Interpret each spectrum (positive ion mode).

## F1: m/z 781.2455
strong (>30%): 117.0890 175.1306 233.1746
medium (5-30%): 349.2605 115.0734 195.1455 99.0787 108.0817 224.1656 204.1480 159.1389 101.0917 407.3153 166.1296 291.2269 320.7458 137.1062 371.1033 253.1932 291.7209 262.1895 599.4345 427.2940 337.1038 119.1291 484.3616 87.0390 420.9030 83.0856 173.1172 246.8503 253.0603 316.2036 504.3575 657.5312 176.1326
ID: Low-mass fragments fit 159.1389 C9H19O2+, 119.1291 C4H15N4+, 108.0817 C7H10N+, 83.0856 C6H11+. Formula: undetermined. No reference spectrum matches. Eluted at 6.8 min.

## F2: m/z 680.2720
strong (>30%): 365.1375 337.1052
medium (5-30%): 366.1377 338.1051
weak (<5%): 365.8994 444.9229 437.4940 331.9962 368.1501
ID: Formula candidates: C36H42NO12+ 0.11. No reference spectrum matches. Eluted at 4.5 min.

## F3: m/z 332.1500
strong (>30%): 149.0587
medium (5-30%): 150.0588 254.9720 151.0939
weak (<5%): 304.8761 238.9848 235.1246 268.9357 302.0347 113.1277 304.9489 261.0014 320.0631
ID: Tentative composition C18H22NO5+. This scan alone may not settle the call. Confidence 0.75. Eluted at 0.5 min.
Fragment ions: 149.0587: C9H9O2+
Possible structures for C18H18O5 [M+NH4]+ (probability): 24% Diethylene glycol dibenzoate, O=C(OCCOCCOC(=O)c1ccccc1)c1ccccc1; 76% other

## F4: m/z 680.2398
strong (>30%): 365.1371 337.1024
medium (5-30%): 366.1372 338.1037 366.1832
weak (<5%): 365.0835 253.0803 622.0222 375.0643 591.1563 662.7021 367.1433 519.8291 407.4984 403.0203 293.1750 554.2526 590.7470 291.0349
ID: Formula candidates: C28H42NO18+ 0.31. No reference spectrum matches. Eluted at 2.9 min.

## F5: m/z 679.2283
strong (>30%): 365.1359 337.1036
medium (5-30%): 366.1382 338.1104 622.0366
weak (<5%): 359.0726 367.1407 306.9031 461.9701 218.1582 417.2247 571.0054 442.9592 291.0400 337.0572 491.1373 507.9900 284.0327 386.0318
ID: Formula candidates: C32H39O16+ 0.16. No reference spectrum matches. Eluted at 3.2 min.

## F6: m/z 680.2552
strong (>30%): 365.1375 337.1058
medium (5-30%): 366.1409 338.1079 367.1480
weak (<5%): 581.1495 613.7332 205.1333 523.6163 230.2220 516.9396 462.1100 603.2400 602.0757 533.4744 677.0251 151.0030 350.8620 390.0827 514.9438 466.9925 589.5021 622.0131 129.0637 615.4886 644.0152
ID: Formula candidates: C32H42NO15+ 0.19. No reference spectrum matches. Eluted at 4.1 min.

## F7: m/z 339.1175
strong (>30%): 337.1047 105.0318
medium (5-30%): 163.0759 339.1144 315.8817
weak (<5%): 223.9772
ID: Formula candidates: C15H19N2O7+ 0.15. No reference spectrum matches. Eluted at 0.0 min.

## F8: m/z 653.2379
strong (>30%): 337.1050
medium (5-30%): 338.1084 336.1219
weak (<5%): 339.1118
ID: Formula candidates: C38H37O10+ 0.19; C26H41N2O17+ 0.16. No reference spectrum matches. Eluted at 3.9 min.

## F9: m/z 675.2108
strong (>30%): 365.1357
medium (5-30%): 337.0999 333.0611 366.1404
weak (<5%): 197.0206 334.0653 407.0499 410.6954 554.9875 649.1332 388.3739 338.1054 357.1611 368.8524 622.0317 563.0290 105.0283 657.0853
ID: Formula candidates: C36H35O13+ 0.10. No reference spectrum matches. Eluted at 3.0 min.

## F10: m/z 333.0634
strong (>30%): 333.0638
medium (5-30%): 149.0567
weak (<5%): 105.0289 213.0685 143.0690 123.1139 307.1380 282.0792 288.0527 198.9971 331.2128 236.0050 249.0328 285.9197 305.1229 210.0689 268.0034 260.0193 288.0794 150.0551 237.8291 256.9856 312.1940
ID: Tentatively Sulfadimethoxine, COc1cc(NS(=O)(=O)c2ccc(N)cc2)nc(OC)n1 (C12H14N4O4S, [M+Na]+). Another ion of the same compound would help confirm this. Confidence 0.52. Eluted at 3.0 min.
Fragment ions: 143.0690: C7H11O3+; 150.0551: C8H8NO2+; 210.0689: C9H12N3OS+; 213.0685: C9H13N2O2S+; 249.0328: C11H9N2O3S+; 333.0638: precursor

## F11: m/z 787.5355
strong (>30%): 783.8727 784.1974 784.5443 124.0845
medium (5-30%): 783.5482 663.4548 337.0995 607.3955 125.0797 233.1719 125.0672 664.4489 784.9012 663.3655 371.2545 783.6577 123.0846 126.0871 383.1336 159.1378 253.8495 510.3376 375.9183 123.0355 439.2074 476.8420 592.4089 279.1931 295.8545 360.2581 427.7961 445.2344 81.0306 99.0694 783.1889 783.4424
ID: Tentative composition C42H77NO10P+. The selected precursor is its M+1 isotope peak. Eluted at 6.4 min.

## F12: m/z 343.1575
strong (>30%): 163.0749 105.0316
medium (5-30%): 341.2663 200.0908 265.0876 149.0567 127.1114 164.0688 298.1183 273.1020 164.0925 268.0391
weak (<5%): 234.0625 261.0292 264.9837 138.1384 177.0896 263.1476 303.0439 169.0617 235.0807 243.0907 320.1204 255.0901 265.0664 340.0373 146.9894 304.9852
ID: Tentatively Di(propylene glycol) dibenzoate, CC(COCC(C)OC(=O)c1ccccc1)OC(=O)c1ccccc1 (C20H22O5, [M+H]+). Class: Benzene and substituted derivatives. This scan alone may not settle the call. Confidence 0.55. Eluted at 3.2 min.
Fragment ions: 105.0316: C7H5O+; 127.1114: C8H15O+; 163.0749: C10H11O2+; 177.0896: C11H13O2+; 265.0876: C17H13O3+
Possible structures for C20H22O5 [M+H]+ (probability): 55% Di(propylene glycol) dibenzoate, CC(COCC(C)OC(=O)c1ccccc1)OC(=O)c1ccccc1; 10% 2-(2-benzoyloxypropoxy)propyl benzoate, CC(COC(=O)c1ccccc1)OCC(C)OC(=O)c1ccccc1; 9% 3-(3-benzoyloxypropoxy)propyl benzoate, O=C(OCCCOCCCOC(=O)c1ccccc1)c1ccccc1; 8% 2-(1-benzoyloxypropan-2-yloxy)propyl benzoate, CC(COC(=O)c1ccccc1)OC(C)COC(=O)c1ccccc1; 18% other

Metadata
Organism: Homo sapiens
Instrument: maXis
Study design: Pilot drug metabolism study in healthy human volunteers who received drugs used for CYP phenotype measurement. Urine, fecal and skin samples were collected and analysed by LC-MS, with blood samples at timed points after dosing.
Run type: standard
Study: DrugMetabolism
Keywords: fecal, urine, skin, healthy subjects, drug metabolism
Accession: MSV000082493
